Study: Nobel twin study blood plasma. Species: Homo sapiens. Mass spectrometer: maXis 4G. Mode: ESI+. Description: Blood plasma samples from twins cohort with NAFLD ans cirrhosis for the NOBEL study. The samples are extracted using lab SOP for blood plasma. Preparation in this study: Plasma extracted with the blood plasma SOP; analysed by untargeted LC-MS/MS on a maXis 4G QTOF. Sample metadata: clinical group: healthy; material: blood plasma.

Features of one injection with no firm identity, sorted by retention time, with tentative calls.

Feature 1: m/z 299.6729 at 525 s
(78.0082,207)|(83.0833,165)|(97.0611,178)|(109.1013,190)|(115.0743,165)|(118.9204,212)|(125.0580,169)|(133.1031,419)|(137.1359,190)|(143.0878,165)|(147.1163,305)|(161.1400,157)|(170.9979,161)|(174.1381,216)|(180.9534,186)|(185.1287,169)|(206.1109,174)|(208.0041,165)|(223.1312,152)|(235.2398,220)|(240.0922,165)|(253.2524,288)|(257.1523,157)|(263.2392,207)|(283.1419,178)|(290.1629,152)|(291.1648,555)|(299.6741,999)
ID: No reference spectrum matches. Formula: undetermined.

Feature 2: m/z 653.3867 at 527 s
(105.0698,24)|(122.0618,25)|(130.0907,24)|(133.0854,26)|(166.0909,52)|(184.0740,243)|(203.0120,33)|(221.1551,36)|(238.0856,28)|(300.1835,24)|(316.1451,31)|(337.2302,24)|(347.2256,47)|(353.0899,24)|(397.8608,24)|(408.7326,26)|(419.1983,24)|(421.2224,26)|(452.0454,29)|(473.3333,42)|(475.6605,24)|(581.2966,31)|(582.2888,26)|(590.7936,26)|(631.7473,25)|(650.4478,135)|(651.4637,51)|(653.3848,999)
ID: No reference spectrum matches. Formula: undetermined. By mass alone: 133.0854 C6H13O3+, 105.0698 C8H9+.

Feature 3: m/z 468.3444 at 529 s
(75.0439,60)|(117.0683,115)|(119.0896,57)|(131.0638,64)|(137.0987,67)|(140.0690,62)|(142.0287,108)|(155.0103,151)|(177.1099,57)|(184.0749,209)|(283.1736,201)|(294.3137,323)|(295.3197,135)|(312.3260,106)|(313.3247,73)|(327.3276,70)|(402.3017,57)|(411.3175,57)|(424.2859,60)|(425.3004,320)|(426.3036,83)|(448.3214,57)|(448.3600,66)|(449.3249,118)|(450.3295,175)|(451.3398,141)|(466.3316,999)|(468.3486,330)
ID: Ion formula C23H51NO6P+; adduct and structure open. This scan alone may not settle the call.

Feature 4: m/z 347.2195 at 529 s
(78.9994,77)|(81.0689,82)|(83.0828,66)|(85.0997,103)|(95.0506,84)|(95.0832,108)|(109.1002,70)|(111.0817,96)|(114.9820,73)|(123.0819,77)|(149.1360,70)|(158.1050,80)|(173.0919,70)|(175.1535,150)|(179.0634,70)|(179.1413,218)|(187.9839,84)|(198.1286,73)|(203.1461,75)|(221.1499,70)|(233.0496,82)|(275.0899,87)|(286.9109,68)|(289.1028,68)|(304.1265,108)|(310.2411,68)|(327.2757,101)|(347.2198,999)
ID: Tentative composition C19H32NaO4+. This scan alone may not settle the call.

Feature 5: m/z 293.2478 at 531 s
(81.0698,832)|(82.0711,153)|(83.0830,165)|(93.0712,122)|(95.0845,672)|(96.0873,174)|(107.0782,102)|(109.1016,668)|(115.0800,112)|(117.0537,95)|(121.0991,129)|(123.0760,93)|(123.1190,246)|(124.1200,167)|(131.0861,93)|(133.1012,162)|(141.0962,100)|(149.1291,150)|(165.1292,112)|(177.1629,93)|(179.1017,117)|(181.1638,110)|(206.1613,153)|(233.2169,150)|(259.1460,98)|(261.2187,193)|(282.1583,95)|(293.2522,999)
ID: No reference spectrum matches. Formula: undetermined. By mass alone: 133.1012 C10H13+, 81.0698 C6H9+.

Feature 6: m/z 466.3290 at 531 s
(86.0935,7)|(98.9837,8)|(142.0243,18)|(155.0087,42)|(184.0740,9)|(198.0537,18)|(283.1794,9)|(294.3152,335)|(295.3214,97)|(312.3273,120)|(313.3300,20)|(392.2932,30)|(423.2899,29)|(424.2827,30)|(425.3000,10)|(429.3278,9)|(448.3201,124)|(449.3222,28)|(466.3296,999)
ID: Ion formula C23H49NO6P+; adduct and structure open. This scan alone may not settle the call.

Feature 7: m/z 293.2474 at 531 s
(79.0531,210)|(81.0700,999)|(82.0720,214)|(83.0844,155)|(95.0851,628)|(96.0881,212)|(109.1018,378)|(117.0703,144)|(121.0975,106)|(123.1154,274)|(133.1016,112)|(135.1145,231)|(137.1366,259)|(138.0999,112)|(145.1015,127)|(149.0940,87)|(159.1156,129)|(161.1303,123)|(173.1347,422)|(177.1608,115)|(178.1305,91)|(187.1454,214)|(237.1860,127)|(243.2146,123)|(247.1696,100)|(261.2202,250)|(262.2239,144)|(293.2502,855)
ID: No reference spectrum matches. Formula: undetermined. Mass differences fit CH4O to 261.2202. By mass alone: 95.0851 C7H11+, 81.0700 C6H9+.

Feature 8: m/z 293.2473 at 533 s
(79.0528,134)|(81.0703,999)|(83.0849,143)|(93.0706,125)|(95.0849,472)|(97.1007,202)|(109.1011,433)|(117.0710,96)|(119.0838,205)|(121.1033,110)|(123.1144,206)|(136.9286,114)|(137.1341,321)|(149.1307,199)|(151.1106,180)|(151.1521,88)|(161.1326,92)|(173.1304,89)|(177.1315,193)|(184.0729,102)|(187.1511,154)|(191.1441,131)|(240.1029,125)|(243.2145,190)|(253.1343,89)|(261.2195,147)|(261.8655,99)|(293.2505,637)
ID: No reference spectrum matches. Formula: undetermined. Mass differences fit CH4O to 261.2195. By mass alone: 161.1326 C12H17+, 109.1011 C8H13+, 97.1007 C7H13+, 95.0849 C7H11+, 83.0849 C6H11+.

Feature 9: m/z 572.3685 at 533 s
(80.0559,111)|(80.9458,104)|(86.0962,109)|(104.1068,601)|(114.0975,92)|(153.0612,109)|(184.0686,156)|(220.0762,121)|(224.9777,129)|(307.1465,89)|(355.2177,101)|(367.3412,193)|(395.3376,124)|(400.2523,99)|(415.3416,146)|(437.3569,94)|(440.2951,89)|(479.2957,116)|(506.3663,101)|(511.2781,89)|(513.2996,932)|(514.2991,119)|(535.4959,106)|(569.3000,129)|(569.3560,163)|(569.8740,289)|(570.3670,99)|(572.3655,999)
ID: Likely formula C28H56NO7P ([M+Na]+, ion C28H56NNaO7P+).

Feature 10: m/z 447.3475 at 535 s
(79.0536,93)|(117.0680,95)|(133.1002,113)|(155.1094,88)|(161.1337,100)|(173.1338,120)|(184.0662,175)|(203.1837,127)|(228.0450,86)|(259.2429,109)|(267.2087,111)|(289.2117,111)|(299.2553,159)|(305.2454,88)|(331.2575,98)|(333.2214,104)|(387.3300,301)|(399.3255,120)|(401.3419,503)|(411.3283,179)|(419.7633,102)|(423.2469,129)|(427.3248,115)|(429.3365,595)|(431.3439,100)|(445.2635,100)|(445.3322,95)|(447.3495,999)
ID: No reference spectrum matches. Formula: undetermined. Mass differences fit H2O to 429.3365, CH2O2 to 401.3419. By mass alone: 133.1002 C10H13+, 79.0536 C6H7+.

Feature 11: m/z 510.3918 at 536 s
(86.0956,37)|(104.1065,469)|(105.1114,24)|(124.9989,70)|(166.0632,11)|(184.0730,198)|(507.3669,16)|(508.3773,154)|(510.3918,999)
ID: Likely formula C26H56NO6P ([M+H]+, ion C26H57NO6P+). Estimated probability 0.98.
Peak assignments: 86.0956: C5H12N+; 104.1065: C5H14NO+; 124.9989: C2H6O4P+; 510.3918: precursor

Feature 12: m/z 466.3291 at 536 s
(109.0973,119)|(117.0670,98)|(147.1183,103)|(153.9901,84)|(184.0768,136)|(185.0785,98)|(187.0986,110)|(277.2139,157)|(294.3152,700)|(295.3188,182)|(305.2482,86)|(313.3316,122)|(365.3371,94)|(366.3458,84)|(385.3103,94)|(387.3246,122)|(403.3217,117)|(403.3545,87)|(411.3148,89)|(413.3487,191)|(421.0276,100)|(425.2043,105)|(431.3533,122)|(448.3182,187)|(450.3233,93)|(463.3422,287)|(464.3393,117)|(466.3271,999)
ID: Tentative composition C23H49NO6P+.

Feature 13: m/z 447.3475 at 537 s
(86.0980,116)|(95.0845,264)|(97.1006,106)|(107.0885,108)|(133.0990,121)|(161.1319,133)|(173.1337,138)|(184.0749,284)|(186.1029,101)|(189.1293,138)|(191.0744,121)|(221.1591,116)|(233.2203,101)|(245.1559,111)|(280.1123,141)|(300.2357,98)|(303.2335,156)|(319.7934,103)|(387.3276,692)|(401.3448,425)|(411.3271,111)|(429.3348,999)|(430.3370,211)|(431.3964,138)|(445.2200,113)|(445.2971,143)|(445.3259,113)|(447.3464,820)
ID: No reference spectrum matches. Formula: undetermined. By mass alone: 161.1319 C12H17+, 97.1006 C7H13+.

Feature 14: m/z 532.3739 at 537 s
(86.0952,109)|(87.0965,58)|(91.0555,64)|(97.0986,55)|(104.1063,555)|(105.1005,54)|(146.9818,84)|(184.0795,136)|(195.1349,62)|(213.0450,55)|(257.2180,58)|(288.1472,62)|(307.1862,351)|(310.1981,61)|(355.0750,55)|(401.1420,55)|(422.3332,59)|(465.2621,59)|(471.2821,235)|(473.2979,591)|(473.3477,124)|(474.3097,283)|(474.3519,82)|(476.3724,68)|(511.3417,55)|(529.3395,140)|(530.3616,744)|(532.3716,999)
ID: Ion formula C26H56NNaO6P+; adduct and structure open.

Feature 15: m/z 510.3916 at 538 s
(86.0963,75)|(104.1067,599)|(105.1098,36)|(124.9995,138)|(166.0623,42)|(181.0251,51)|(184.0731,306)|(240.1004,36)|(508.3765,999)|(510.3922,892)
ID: Ion formula C26H57NO6P+; adduct and structure open. Estimated probability 1.00.
Peak assignments: 86.0963: C5H12N+; 104.1067: C5H14NO+; 124.9995: C2H6O4P+; 166.0623: C5H13NO3P+; 181.0251: C5H10O5P+; 510.3922: precursor

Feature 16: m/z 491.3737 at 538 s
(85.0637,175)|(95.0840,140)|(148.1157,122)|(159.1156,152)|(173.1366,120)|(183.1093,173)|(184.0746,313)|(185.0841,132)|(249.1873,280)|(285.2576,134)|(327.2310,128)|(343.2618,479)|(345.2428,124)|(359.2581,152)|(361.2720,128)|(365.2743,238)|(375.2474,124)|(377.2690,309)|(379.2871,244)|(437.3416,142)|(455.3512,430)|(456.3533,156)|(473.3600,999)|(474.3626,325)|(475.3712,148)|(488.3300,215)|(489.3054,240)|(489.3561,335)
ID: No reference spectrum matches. Formula candidates: C30H51O5+ (score 0.90, explains 42%). If C30H51O5+: fragments: 473.3600 C30H49O4+, 455.3512 C30H47O3+, 437.3416 C30H45O2+, 377.2690 C23H37O4+, 361.2720 C23H37O3+, 359.2581 C23H35O3+, 345.2428 C22H33O3+, 343.2618 C23H35O2+, 285.2576 C21H33+, 159.1156 C12H15+, 85.0637 C5H9O+. Mass differences fit 2 H2O to 455.3512, 3 H2O to 437.3416.

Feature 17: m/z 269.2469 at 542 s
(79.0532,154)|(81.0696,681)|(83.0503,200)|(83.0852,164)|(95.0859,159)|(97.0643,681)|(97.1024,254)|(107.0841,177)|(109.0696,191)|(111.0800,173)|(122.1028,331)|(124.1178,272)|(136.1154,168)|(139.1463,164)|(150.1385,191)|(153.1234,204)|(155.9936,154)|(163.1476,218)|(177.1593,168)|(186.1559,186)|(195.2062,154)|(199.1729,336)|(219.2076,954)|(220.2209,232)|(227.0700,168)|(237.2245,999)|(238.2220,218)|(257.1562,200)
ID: Ion formula C17H33O2+; adduct and structure open. Much of the strong signal is not assigned to this ion.

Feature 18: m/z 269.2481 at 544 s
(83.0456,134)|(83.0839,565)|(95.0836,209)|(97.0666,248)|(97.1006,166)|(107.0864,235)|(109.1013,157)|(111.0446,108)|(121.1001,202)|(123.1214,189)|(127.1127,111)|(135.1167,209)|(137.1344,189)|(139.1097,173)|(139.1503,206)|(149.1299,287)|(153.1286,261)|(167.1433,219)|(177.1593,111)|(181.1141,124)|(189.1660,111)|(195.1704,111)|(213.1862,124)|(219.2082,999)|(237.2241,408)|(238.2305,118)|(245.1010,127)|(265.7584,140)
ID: Tentative composition C17H33O2+. Much of the strong signal is not assigned to this ion.

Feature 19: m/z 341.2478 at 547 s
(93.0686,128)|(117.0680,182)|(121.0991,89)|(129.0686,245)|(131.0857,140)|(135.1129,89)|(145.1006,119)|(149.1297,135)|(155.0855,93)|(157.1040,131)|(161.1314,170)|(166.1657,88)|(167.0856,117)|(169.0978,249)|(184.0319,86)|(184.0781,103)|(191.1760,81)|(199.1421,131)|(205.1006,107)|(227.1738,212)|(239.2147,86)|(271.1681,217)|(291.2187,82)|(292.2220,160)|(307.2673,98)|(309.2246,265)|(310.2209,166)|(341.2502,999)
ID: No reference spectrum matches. Formula: undetermined. By mass alone: 167.0856 C13H11+, 161.1314 C12H17+, 155.0855 C12H11+, 145.1006 C11H13+, 135.1129 C5H15N2O2+, 131.0857 C10H11+.
